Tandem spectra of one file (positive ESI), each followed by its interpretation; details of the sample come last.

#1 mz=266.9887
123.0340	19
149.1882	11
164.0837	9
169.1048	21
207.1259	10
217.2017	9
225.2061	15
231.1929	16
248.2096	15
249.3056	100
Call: Likely inorganic or metal-containing ion. A better scan would help confirm this. (p = 0.78). Observed at 2079 s.

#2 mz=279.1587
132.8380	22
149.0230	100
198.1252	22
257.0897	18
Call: Ion C16H23O4+, likely [M+H]+ of C16H22O4; structure open. (p = 0.78). Observed at 2182 s.
Candidates for C16H22O4 [M+H]+, with the chance of each: Octyl hydrogen phthalate, CCCCCCCCOC(=O)c1ccccc1C(=O)O, p=0.28; Diisobutyl phthalate, CC(C)COC(=O)c1ccccc1C(=O)OCC(C)C, p=0.06; Dibutyl phthalate, CCCCOC(=O)c1ccccc1C(=O)OCCCC, p=0.06; other, p=0.60

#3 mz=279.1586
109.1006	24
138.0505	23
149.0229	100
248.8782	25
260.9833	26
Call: Ion C16H23O4+, likely [M+H]+ of C16H22O4; structure open. Class: Benzene and substituted derivatives. (p = 0.80). Observed at 1677 s.
Candidates for C16H22O4 [M+H]+, with the chance of each: Dibutyl phthalate, CCCCOC(=O)c1ccccc1C(=O)OCCCC, p=0.30; Octyl hydrogen phthalate, CCCCCCCCOC(=O)c1ccccc1C(=O)O, p=0.04; Diisobutyl phthalate, CC(C)COC(=O)c1ccccc1C(=O)OCC(C)C, p=0.04; 2-Methyl butyl propyl phthalate, CCCOC(=O)c1ccccc1C(=O)OCC(C)CC, p=0.03; other, p=0.59

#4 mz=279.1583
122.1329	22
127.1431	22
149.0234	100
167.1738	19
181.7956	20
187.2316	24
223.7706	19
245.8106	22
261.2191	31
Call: Ion C16H23O4+, likely [M+H]+ of C16H22O4; structure open. Observed at 2052 s.

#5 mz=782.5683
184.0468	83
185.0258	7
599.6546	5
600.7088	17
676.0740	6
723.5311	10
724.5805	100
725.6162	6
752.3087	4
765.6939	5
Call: Tentative composition C44H81NO8P+. Observed at 1796 s.

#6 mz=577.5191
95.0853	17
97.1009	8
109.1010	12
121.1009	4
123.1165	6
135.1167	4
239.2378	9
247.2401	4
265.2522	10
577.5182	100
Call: Ion C37H69O4+, likely [M+H-H2O]+ of C37H70O5; structure open. (p = 0.90). Observed at 2172 s.

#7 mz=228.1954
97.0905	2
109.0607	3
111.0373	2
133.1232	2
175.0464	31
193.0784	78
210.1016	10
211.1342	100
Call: Composition C13H26NO2+; not identified further. Some main peaks are unassigned, so the spectrum may be mixed. Observed at 1673 s.

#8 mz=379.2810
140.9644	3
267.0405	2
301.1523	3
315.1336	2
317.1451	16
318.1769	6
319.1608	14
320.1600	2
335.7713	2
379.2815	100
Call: Tentative composition C21H40NaO4+. This ion alone may not settle the call. Observed at 1532 s.

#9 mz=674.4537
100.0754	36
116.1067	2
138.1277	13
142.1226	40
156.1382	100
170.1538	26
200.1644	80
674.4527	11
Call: Small ions: 170.1538 C10H20NO+, 156.1382 C9H18NO+, 142.1226 C8H16NO+. Observed at 2119 s.

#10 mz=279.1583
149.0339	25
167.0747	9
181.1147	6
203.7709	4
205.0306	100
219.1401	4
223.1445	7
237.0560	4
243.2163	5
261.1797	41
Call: Composition C16H23O4+; not identified further. A better scan would help confirm this. Some main peaks are unassigned, so the spectrum may be mixed. Observed at 1613 s.

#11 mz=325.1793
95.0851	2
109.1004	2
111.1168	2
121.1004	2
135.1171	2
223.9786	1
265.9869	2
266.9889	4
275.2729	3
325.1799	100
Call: Small ions: 111.1168 C8H15+, 109.1004 C8H13+, 95.0851 C7H11+. Observed at 1977 s.

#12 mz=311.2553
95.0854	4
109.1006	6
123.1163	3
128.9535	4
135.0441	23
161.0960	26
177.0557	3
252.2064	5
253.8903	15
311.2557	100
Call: Small ions: 109.1006 C8H13+, 95.0854 C7H11+. Observed at 1348 s.

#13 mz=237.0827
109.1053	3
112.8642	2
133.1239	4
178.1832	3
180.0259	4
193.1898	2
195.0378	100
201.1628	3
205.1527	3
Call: Probably not a sample metabolite as such: calcium adduct ion, CaC8H21O3S+. A better scan would help confirm this. (p = 0.91). Observed at 1595 s.

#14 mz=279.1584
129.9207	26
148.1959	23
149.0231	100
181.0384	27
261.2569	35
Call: Ion C16H23O4+, likely [M+H]+ of C16H22O4; structure open. Observed at 1864 s.

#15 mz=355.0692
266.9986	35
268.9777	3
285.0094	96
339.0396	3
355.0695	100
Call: Likely siloxane background ion. (p = 0.95). Observed at 1300 s.

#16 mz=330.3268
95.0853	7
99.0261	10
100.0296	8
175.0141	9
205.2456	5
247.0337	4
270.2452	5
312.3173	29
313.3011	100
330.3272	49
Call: Mass differences fit NH3 to 313.3011, H2O to 312.3173. Small ions: 95.0853 C7H11+. Observed at 1679 s.

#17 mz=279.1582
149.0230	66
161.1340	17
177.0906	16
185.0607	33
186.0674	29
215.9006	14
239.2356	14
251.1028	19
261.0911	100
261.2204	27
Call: Tentative composition C16H23O4+. Observed at 1342 s.

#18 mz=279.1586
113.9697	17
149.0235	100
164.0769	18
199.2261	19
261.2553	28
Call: Ion C16H23O4+, likely [M+H]+ of C16H22O4; structure open. (p = 0.78). Observed at 1549 s.
Candidates for C16H22O4 [M+H]+, with the chance of each: Octyl hydrogen phthalate, CCCCCCCCOC(=O)c1ccccc1C(=O)O, p=0.28; Diisobutyl phthalate, CC(C)COC(=O)c1ccccc1C(=O)OCC(C)C, p=0.05; Dibutyl phthalate, CCCCOC(=O)c1ccccc1C(=O)OCCCC, p=0.04; other, p=0.63

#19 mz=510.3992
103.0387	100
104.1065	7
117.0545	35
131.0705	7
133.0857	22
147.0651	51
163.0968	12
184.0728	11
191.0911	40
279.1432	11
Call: Tentative composition C26H56NO8+. (p = 0.51). Observed at 1319 s.

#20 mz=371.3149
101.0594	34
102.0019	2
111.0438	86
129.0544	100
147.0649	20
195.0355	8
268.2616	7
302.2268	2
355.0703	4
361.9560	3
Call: [M+H]+ of C22H42O4, probably Di(2-ethylhexyl) adipate, CCCCC(CC)COC(=O)CCCCC(=O)OCC(CC)CCCC. Class: Fatty Acyls. (p = 0.75). Observed at 1984 s.
Candidates for C22H42O4 [M+H]+, with the chance of each: Di(2-ethylhexyl) adipate, CCCCC(CC)COC(=O)CCCCC(=O)OCC(CC)CCCC, p=0.75; Dioctyl adipate, CCCCCCCCOC(=O)CCCCC(=O)OCCCCCCCC, p=0.07; other, p=0.18

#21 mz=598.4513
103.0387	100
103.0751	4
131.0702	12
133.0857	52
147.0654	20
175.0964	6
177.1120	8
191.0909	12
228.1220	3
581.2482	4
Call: Ion C30H64NO10+, likely [M+NH4]+ of C30H60O10; structure open. (p = 0.88). Observed at 1293 s.
Candidates for C30H60O10 [M+NH4]+, with the chance of each: CCCCCCCCCCCCCCOCCOCCOCCOCCOCCOCCOCCOCC(=O)O, p=0.13; CCCCCCCCCCCCCCOC(=O)COCCOCCOCCOCCOCCOCCOCCO (in silico), p=0.06; CCCCCCCCCCOCCOCCOCCOCCOCCOCCOCCOCC(=O)OC(C)(C)C, p=0.05; other, p=0.76

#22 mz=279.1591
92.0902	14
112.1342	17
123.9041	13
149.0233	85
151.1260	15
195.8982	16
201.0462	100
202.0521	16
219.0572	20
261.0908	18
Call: Tentative composition C16H23O4+. Observed at 1489 s.

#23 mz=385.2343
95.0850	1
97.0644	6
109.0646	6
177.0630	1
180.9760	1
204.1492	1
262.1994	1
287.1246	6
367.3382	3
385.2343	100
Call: Tentative composition C22H34NaO4+. (p = 0.69). Observed at 1604 s.
Candidates for C22H34O4 [M+Na]+, with the chance of each: Diisoheptyl phthalate, CC(C)CCCCOC(=O)c1ccccc1C(=O)OCCCCC(C)C, p=0.09; Diheptyl phthalate, CCCCCCCOC(=O)c1ccccc1C(=O)OCCCCCCC, p=0.07; other, p=0.84

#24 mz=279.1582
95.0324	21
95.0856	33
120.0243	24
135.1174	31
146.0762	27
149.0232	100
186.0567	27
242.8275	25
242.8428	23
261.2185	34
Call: Ion C16H23O4+, likely [M+H]+ of C16H22O4; structure open. Observed at 2246 s.

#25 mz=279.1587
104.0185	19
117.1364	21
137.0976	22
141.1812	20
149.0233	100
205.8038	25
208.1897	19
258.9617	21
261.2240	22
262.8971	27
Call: Ion C16H23O4+, likely [M+H]+ of C16H22O4; structure open. Observed at 2306 s.

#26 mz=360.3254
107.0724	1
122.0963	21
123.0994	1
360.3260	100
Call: Ion C24H42NO+, likely [M+H]+ of C24H41NO; structure open. Class: Benzene and substituted derivatives. (p = 0.82). Observed at 2004 s.
Candidates for C24H41NO [M+H]+, with the chance of each: N-(2,6-dimethylphenyl)hexadecanamide, CCCCCCCCCCCCCCCC(=O)Nc1c(C)cccc1C, p=0.37; N-(4-ethylphenyl)hexadecanamide, CCCCCCCCCCCCCCCC(=O)Nc1ccc(CC)cc1, p=0.07; C16 0 N-Acyl 2-phenylethylamine, CCCCCCCCCCCCCCCC(=O)NCCc1ccccc1, p=0.05; other, p=0.51

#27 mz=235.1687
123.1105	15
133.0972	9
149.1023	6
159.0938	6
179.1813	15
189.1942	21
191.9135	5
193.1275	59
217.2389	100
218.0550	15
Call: Tentative composition C15H23O2+. A better scan would help confirm this. Some main peaks are unassigned, so the spectrum may be mixed. Observed at 2287 s.

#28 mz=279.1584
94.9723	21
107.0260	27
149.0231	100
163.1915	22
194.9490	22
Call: Ion C16H23O4+, likely [M+H]+ of C16H22O4; structure open. Class: Benzene and substituted derivatives. (p = 0.78). Observed at 1804 s.
Candidates for C16H22O4 [M+H]+, with the chance of each: Octyl hydrogen phthalate, CCCCCCCCOC(=O)c1ccccc1C(=O)O, p=0.28; Dibutyl phthalate, CCCCOC(=O)c1ccccc1C(=O)OCCCC, p=0.04; Diisobutyl phthalate, CC(C)COC(=O)c1ccccc1C(=O)OCC(C)C, p=0.04; other, p=0.64

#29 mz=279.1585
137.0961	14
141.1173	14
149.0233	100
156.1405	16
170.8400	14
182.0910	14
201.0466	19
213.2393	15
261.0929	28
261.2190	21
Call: Ion C16H23O4+, likely [M+H]+ of C16H22O4; structure open. Observed at 1989 s.

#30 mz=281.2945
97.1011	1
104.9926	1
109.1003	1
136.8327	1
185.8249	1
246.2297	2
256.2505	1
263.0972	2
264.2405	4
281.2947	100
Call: Small ions: 109.1003 C8H13+, 97.1011 C7H13+. Observed at 1330 s.

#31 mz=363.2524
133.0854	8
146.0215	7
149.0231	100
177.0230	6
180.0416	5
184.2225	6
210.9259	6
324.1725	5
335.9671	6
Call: [M+H]+ of C22H34O4; a weak lead is Diheptyl phthalate, CCCCCCCOC(=O)c1ccccc1C(=O)OCCCCCCC or something close to it. Class: Benzene and substituted derivatives. (p = 0.69). Observed at 1632 s.
Candidates for C22H34O4 [M+H]+, with the chance of each: Diheptyl phthalate, CCCCCCCOC(=O)c1ccccc1C(=O)OCCCCCCC, p=0.35; Diisoheptyl phthalate, CC(C)CCCCOC(=O)c1ccccc1C(=O)OCCCCC(C)C, p=0.07; other, p=0.58

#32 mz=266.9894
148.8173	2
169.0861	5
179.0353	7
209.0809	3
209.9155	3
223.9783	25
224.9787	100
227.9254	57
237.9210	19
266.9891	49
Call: Likely inorganic or metal-containing ion. (p = 0.80). Observed at 2184 s.

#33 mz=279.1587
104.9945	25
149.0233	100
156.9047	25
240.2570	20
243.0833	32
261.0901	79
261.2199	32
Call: Ion C16H23O4+, likely [M+H]+ of C16H22O4; structure open. Observed at 1738 s.

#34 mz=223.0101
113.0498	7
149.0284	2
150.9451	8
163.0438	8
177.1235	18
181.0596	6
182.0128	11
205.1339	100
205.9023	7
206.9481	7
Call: Likely inorganic or metal-containing ion. A better scan would help confirm this. (p = 0.78). Observed at 2170 s.

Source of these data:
Source: Papio anubis
MS platform: LTQ Orbitrap Velos (Thermo Scientific)
Material: fetal cardiac tissue
Data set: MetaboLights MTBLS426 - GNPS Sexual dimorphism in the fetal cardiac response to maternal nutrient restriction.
Keywords: Papio anubis
Accession: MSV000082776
